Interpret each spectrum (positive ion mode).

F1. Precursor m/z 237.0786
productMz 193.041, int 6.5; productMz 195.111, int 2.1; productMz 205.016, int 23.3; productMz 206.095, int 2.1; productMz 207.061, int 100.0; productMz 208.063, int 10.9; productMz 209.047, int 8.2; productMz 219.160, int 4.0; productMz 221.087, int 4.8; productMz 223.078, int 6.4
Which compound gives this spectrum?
Reads as siloxane background ion. This scan alone may not settle the call. tR 11.4 min.

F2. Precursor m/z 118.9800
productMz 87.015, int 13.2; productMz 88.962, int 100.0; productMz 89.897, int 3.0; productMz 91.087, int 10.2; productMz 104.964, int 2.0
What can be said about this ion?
Reads as inorganic or metal-containing ion. This scan alone may not settle the call. tR 11.4 min.

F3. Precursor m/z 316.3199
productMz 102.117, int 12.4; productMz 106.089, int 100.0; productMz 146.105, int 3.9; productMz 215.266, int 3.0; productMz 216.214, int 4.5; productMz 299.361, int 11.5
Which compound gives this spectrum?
Best ion formula, uncertain: C19H42NO2+. This scan alone may not settle the call. Some main peaks are unassigned, so the spectrum may be mixed. tR 11.4 min.

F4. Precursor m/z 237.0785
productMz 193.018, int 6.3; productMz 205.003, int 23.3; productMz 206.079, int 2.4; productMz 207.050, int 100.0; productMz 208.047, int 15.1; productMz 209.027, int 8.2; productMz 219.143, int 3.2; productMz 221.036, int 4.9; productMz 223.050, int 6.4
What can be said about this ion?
Reads as siloxane background ion. This scan alone may not settle the call. tR 11.4 min.

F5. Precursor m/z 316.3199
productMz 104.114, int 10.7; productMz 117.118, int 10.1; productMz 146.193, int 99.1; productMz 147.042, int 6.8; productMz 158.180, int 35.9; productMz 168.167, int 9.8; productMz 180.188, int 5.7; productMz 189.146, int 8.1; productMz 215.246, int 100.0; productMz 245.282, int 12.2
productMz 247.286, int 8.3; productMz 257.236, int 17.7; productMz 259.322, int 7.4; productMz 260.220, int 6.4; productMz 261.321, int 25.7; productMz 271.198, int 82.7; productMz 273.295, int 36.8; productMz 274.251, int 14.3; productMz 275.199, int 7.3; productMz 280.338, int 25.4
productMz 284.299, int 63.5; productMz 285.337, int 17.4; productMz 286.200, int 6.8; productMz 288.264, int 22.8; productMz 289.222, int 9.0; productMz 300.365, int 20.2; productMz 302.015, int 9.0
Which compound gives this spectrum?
Best ion formula, uncertain: C19H42NO2+. This scan alone may not settle the call. Some main peaks are unassigned, so the spectrum may be mixed. tR 11.4 min.

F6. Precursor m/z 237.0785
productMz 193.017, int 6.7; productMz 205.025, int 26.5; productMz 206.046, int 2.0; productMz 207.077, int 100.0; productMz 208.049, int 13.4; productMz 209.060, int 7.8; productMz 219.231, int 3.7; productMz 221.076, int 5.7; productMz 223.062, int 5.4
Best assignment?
Reads as siloxane background ion. This scan alone may not settle the call. tR 11.4 min.

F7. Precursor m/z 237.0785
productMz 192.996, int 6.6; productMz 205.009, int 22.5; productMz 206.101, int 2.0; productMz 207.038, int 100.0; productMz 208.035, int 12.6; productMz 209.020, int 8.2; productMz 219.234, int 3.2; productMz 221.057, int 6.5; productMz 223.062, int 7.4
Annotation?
Reads as siloxane background ion. This scan alone may not settle the call. tR 11.4 min.

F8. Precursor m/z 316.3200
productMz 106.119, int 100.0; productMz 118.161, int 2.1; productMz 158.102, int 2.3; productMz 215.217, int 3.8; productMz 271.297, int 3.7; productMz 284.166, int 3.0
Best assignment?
Best ion formula, uncertain: C19H42NO2+. This scan alone may not settle the call. Some main peaks are unassigned, so the spectrum may be mixed. tR 11.4 min.

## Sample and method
Organism: Homo sapiens
MS platform: LTQ Orbitrap Velos (Thermo Scientific)
Study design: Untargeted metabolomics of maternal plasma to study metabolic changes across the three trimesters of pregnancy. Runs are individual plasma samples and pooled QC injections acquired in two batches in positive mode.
Material: maternal plasma
Study: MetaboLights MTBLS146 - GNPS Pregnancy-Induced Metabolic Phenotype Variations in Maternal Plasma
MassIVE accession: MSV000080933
